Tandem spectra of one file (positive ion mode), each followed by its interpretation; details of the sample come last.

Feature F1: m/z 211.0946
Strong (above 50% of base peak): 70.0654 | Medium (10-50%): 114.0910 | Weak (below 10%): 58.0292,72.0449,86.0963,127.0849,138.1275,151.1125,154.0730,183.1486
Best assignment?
By mass alone: 72.0449 C3H6NO+, 70.0654 C4H8N+. Formula: undetermined. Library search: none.

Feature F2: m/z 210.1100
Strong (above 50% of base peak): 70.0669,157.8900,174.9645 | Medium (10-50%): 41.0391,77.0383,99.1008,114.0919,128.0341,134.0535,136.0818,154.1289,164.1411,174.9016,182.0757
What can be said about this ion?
By mass alone: 41.0391 C3H5+. Formula: undetermined. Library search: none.

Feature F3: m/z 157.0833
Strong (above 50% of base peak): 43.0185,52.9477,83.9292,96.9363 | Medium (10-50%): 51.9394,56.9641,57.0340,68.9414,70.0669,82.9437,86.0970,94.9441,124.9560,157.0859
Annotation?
Formula: undetermined. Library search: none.

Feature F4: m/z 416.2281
Strong (above 50% of base peak): 202.1060 [C9H16NO4+],216.1221 [C10H18NO4+],416.2262 [C20H34NO8+ precursor] | Medium (10-50%): 123.1165 [C9H15+],162.0753 [C6H12NO4+] | Weak (below 10%): 84.0803 [C5H10N+],86.0964 [C5H12N+],115.0391 [C5H7O3+],159.0654 [C7H11O4+],176.0897,217.1281,228.1207,242.1357,284.1848 [C15H26NO4+]
Best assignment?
Best ion formula, uncertain: C20H34NO8+.

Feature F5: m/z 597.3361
Strong (above 50% of base peak): 597.3333 [C26H45N8O8+ precursor] | Medium (10-50%): 225.0971,338.1811,395.2018 [C17H27N6O5+],508.2866 [C23H38N7O6+ (C3H7NO2 lost)] | Weak (below 10%): 197.1032 [C8H13N4O2+],208.0708 [C9H10N3O3+],251.1482 [C11H23O6+],320.1689 [C14H26NO7+],373.2430 [C17H33N4O5+],480.2904 [C22H38N7O5+],509.2887,510.2993,579.3240 [C26H43N8O7+ (H2O lost)]
Which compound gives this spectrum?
Ion C26H45N8O8+, likely [M+H]+ of C26H44N8O8; structure open. Likely class: Polypeptides.

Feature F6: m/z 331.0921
Strong (above 50% of base peak): 331.0910 [C16H15N2O6+ precursor] | Medium (10-50%): 129.1018,270.0760 [C15H12NO4+ (CH3NO2 lost)] | Weak (below 10%): 70.0653 [C4H8N+],210.0822,211.0872 [C13H11N2O+],226.0847 [C14H12NO2+],226.1554,234.1430,242.0806 [C14H12NO3+ (C2H3NO3 lost)],253.0716 [C15H11NO3+•],254.0793 [C15H12NO3+ (CH3NO3 lost)],255.0764 [C14H11N2O3+ (C2H4O3 lost)],268.0961
Annotation?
Best ion formula, uncertain: C16H15N2O6+.
Candidates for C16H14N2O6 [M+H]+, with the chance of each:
  COC(=O)c1c(C)nc(C)c(C(=O)O)c1-c1ccccc1[N+](=O)[O-]: 0.40
  COC(=O)c1c(C)nc(C)c(C(=O)O)c1-c1cccc([N+](=O)[O-])c1: 0.13
  none of these: 0.47

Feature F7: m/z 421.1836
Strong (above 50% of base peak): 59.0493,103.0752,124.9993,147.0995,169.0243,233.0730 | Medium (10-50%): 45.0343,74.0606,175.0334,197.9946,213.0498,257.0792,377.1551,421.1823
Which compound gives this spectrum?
By mass alone: 103.0752 C5H11O2+, 74.0606 C3H8NO+, 59.0493 C3H7O+. Formula: undetermined. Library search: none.

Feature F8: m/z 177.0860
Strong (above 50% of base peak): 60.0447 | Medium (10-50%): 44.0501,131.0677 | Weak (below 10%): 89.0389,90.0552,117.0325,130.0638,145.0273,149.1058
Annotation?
By mass alone: 90.0552 C3H8NO2+, 60.0447 C2H6NO+, 44.0501 C2H6N+. Formula: undetermined. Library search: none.

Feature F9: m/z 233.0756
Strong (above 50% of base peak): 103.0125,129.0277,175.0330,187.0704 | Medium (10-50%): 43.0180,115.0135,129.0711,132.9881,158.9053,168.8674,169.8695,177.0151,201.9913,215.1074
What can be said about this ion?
Losses from the precursor: CH2O2 to 187.0704. By mass alone: 43.0180 C2H3O+. Formula: undetermined. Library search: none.

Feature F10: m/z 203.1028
Strong (above 50% of base peak): 60.0448 [C2H6NO+],70.0653 [C4H8N+],116.0704 [C5H10NO2+ (C3H5NO2 lost)] | Weak (below 10%): 42.0341 [C2H4N+],43.0183,203.0995
Annotation?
[M+H]+ of C8H14N2O4; probably Ser-Pro, NC(CO)C(=O)N1CCCC1C(=O)O or a near isomer. Likely class: Carboxylic acids and derivatives.
Candidates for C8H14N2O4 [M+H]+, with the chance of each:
  Ser-Pro, NC(CO)C(=O)N1CCCC1C(=O)O: 0.71
  none of these: 0.29

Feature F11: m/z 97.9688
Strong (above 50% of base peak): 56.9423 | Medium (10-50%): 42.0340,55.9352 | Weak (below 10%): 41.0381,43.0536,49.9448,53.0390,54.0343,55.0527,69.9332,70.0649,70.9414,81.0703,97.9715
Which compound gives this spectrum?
Reads as inorganic or metal-containing ion.

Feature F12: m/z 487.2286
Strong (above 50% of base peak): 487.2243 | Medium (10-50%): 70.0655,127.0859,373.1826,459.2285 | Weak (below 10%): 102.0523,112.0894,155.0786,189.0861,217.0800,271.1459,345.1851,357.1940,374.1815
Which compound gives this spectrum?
By mass alone: 70.0655 C4H8N+. Formula: undetermined. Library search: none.

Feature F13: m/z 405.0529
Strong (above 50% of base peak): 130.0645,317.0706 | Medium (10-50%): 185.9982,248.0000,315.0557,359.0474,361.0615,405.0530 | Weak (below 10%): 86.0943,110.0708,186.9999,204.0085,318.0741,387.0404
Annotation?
Losses from the precursor: CO2 to 361.0615, CH2O2 to 359.0474. By mass alone: 130.0645 C9H8N+, 110.0708 C5H8N3+. Formula: undetermined. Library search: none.

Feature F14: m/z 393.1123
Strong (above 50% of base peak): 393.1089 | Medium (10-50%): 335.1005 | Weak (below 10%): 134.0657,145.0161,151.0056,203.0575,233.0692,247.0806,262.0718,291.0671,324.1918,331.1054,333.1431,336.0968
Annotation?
Formula: undetermined. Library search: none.

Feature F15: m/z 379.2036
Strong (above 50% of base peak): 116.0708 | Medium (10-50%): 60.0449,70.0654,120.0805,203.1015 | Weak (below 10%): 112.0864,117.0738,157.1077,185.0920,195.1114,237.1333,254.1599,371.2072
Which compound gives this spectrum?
By mass alone: 120.0805 C8H10N+, 116.0708 C5H10NO2+, 70.0654 C4H8N+, 60.0449 C2H6NO+. Formula: undetermined. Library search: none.

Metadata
Organism: Homo sapiens
MS platform: 6545 Q-TOF LC/MS
Dataset: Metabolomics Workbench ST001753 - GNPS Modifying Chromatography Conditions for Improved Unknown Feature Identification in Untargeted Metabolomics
Tags: GNPS
